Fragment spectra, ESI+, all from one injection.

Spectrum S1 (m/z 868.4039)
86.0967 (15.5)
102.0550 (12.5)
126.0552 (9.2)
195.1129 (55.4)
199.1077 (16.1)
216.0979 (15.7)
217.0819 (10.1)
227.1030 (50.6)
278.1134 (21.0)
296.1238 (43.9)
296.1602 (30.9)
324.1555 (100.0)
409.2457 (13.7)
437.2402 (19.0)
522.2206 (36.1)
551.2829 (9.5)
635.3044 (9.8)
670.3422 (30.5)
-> Ion C37H58N9O15+, likely [M+H]+ of C37H57N9O15; structure open. RT = 2.1 min.
Annotated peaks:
  86.0967 C5H12N+
  102.0550 C4H8NO2+
  126.0552 C6H8NO2+
  195.1129 C10H15N2O2+
  199.1077 C9H15N2O3+
  216.0979 C8H14N3O4+
  217.0819 C8H13N2O5+
  278.1134 C13H16N3O4+
  296.1238 C13H18N3O5+
  296.1602 C14H22N3O4+

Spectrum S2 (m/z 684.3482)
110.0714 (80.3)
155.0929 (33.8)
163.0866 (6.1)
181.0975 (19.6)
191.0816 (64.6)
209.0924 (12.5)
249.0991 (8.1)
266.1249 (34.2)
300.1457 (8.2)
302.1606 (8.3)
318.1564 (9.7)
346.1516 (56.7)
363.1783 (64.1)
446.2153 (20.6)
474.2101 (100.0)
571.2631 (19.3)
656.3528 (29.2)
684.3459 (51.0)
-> Best ion formula, uncertain: C32H46N9O8+. RT = 2.0 min.
Annotated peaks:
  110.0714 C5H8N3+
  155.0929 C6H11N4O+
  163.0866 C9H11N2O+
  181.0975 C9H13N2O2+
  191.0816 C10H11N2O2+
  209.0924 C10H13N2O3+
  249.0991 C11H13N4O3+
  571.2631 C26H35N8O7+ loss of C6H11NO
  656.3528 C31H46N9O7+ loss of CO
  684.3459 precursor

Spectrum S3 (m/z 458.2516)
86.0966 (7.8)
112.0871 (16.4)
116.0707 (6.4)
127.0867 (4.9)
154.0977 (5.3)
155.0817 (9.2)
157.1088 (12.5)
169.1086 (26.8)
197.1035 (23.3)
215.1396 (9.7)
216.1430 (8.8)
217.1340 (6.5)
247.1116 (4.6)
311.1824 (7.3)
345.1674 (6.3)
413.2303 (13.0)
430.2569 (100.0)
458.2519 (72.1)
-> Best ion formula, uncertain: C22H32N7O4+. RT = 2.0 min.
Annotated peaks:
  86.0966 C5H12N+
  112.0871 C5H10N3+
  116.0707 C5H10NO2+
  127.0867 C6H11N2O+
  154.0977 C7H12N3O+
  155.0817 C7H11N2O2+
  157.1088 C6H13N4O+
  169.1086 C7H13N4O+
  197.1035 C8H13N4O2+
  215.1396 C10H19N2O3+
  217.1340 C13H17N2O+
  311.1824 C13H23N6O3+ loss of C9H9NO
  345.1674 C16H21N6O3+ loss of C6H11NO
  413.2303 C21H29N6O3+ loss of CH3NO
  430.2569 C21H32N7O3+ loss of CO
  458.2519 precursor

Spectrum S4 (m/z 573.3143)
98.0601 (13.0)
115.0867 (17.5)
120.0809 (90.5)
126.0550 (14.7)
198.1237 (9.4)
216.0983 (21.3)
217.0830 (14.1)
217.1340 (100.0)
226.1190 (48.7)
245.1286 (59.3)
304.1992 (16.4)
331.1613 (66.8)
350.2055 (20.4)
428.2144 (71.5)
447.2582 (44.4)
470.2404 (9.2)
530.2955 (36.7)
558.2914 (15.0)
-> Tentatively NC(N)=NCCCC(N)C(=O)NCC(=O)N1CCCC1C(=O)NC(Cc1ccccc1)C(=O)N1CCCC1C(=O)O or a related isomer (C27H40N8O6, [M+H]+). Class: Polypeptides. A better scan would help confirm this. RT = 2.0 min.
Chance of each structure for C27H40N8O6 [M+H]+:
  NC(N)=NCCCC(N)C(=O)NCC(=O)N1CCCC1C(=O)NC(Cc1ccccc1)C(=O)N1CCCC1C(=O)O: 13%
  none of these: 87%
Annotated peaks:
  98.0601 C5H8NO+
  115.0867 C5H11N2O+
  120.0809 C8H10N+
  126.0550 C6H8NO2+
  198.1237 C9H16N3O2+
  217.1340 C13H17N2O+
  226.1190 C10H16N3O3+
  245.1286 C14H17N2O2+
  304.1992 C12H26N5O4+
  350.2055 C13H28N5O6+
  428.2144 C16H28N8O6+•
  470.2404 C24H32N5O5+ loss of C3H9N3O
  558.2914 C26H38N8O6+•

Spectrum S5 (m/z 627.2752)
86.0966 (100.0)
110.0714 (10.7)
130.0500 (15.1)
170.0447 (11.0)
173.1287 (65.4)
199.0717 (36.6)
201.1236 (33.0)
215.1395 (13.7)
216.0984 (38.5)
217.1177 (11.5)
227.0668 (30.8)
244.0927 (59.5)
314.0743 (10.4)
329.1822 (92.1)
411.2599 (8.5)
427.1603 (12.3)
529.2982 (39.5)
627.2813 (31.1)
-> Ion C23H44N6O12P+, likely [M+H]+ of C23H43N6O12P; structure open. RT = 1.9 min.
Annotated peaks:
  86.0966 C5H12N+
  110.0714 C5H8N3+
  130.0500 C5H8NO3+
  173.1287 C8H17N2O2+
  215.1395 C10H19N2O3+
  216.0984 C8H14N3O4+
  244.0927 C9H14N3O5+
  529.2982 C23H41N6O8+ loss of H3PO4
  627.2813 precursor

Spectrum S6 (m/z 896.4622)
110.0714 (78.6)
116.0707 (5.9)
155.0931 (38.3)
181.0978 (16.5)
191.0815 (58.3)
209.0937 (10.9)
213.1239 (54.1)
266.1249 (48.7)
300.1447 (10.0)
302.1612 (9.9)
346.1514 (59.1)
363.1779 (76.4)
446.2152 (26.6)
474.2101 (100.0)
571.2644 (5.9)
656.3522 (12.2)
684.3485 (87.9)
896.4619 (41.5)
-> By mass alone: 116.0707 C5H10NO2+. RT = 2.0 min

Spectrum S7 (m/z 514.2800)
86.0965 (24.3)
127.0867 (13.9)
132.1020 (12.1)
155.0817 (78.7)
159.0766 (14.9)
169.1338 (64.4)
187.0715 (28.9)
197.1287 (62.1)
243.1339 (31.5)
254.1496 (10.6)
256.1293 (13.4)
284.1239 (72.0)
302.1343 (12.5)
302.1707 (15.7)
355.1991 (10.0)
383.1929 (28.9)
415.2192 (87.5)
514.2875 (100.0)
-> By mass alone: 159.0766 C6H11N2O3+, 155.0817 C7H11N2O2+, 86.0965 C5H12N+. RT = 2.0 min

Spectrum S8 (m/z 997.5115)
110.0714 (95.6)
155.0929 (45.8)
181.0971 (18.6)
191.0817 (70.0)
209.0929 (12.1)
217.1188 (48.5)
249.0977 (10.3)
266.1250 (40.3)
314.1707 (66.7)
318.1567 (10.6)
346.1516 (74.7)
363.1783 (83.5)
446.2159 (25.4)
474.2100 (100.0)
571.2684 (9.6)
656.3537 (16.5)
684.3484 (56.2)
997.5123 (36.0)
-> Best ion formula, uncertain: C46H69N12O13+. RT = 2.0 min.
Annotated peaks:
  110.0714 C5H8N3+
  155.0929 C6H11N4O+
  181.0971 C9H13N2O2+
  191.0817 C10H11N2O2+
  209.0929 C10H13N2O3+
  314.1707 C14H24N3O5+
  997.5123 precursor

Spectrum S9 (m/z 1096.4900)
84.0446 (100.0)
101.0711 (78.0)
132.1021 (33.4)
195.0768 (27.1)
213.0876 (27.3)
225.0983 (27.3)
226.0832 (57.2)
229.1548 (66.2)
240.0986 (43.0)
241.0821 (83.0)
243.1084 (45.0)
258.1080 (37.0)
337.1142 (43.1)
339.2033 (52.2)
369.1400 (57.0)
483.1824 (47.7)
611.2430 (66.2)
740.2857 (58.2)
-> By mass alone: 132.1021 C6H14NO2+, 101.0711 C4H9N2O+, 84.0446 C4H6NO+. RT = 2.0 min

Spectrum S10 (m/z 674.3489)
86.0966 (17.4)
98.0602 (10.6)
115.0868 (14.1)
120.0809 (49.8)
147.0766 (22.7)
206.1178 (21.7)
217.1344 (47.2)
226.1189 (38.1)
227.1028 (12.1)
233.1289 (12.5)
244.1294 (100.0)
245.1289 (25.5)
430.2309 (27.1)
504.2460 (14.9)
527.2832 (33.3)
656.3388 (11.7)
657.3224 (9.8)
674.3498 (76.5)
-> Best ion formula, uncertain: C32H48N7O9+. RT = 2.1 min.
Chance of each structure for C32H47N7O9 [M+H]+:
  CC(C)C(NC(=O)C(CO)NC(=O)C(CCC(N)=O)NC(=O)C1CCCN1C(=O)C1CCCN1C(=O)C(N)Cc1ccccc1)C(=O)O: 33%
  none of these: 67%
Annotated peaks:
  86.0966 C5H12N+
  98.0602 C5H8NO+
  115.0868 C5H11N2O+
  120.0809 C8H10N+
  147.0766 C5H11N2O3+
  206.1178 C12H16NO2+
  217.1344 C13H17N2O+
  226.1189 C10H16N3O3+
  227.1028 C10H15N2O4+
  233.1289 C13H17N2O2+
  245.1289 C14H17N2O2+
  430.2309 C18H32N5O7+
  504.2460 C24H34N5O7+ loss of C8H14N2O2
  527.2832 C23H39N6O8+ loss of C9H9NO
  656.3388 C32H46N7O8+ loss of H2O
  657.3224 C32H45N6O9+ loss of NH3
  674.3498 precursor

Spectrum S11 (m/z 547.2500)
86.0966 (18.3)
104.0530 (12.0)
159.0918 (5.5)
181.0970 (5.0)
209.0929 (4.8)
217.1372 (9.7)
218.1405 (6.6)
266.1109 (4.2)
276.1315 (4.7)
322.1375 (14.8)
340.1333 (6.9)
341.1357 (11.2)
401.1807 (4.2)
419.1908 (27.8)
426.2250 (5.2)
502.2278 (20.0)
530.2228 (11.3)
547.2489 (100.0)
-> Ion C23H36N6NaO8+, likely [M+Na]+ of C23H36N6O8; structure open. RT = 1.9 min.
Annotated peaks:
  86.0966 C5H12N+
  159.0918 C10H11N2+
  181.0970 C9H13N2O2+
  218.1405 C11H16N5+
  426.2250 C20H32N3O7+ loss of C3H4N3NaO
  502.2278 C22H33N5NaO7+ loss of CH3NO
  530.2228 C23H33N5NaO8+ loss of NH3
  547.2489 precursor

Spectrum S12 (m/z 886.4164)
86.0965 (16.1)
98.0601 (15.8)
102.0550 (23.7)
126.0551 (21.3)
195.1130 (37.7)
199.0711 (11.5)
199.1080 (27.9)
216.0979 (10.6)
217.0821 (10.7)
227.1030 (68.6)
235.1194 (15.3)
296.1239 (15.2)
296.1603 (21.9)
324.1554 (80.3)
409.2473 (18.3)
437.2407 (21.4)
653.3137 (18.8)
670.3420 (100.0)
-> By mass alone: 102.0550 C4H8NO2+, 86.0965 C5H12N+. RT = 1.9 min

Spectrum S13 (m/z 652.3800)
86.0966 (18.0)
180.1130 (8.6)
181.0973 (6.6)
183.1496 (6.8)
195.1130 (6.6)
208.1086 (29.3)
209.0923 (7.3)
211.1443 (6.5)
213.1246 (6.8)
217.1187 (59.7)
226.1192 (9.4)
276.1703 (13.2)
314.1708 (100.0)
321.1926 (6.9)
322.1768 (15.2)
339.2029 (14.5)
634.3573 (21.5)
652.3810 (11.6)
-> By mass alone: 86.0966 C5H12N+. RT = 2.0 min

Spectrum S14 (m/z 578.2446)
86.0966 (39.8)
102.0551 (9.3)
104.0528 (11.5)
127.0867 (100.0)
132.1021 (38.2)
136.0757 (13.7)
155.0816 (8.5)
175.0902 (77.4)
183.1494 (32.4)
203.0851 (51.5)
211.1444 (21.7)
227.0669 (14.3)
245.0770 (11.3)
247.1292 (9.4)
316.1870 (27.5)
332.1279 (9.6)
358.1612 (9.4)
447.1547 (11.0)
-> By mass alone: 132.1021 C6H14NO2+, 102.0551 C4H8NO2+, 86.0966 C5H12N+. RT = 2.1 min

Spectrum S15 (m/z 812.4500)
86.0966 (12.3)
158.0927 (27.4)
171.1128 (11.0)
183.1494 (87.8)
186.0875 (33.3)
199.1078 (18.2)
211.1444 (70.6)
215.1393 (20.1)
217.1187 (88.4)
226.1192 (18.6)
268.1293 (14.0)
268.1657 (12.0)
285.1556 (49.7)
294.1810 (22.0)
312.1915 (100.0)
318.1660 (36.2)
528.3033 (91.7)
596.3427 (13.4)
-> Best ion formula, uncertain: C36H62N9O12+. RT = 2.1 min.
Annotated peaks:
  86.0966 C5H12N+
  158.0927 C6H12N3O2+
  171.1128 C8H15N2O2+
  183.1494 C10H19N2O+
  186.0875 C7H12N3O3+
  199.1078 C9H15N2O3+
  211.1444 C11H19N2O2+
  215.1393 C10H19N2O3+
  226.1192 C10H16N3O3+
  268.1657 C13H22N3O3+
  294.1810 C15H24N3O3+
  312.1915 C15H26N3O4+

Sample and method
Organism or sample type: Bacillus subtilis
MS platform: Q Exactive
Study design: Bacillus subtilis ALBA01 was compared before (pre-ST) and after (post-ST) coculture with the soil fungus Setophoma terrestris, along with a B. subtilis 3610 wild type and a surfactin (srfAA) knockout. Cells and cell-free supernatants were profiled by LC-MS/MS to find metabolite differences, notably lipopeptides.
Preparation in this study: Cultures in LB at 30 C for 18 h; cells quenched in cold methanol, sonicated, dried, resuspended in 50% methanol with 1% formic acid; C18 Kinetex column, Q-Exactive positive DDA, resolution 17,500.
Medium: LB
Data set: Bacilus subtilis fungus interaction II
MassIVE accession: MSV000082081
